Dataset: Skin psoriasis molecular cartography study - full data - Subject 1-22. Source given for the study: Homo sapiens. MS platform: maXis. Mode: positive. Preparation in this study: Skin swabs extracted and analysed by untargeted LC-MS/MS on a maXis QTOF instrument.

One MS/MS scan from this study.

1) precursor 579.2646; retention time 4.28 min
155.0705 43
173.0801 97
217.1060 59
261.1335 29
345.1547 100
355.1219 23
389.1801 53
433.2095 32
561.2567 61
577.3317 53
Losses from the precursor: H2O to 561.2567, C6H10O4 to 433.2095. Candidate ion formulas, none certain: C27H39N4O10+, score 0.18.
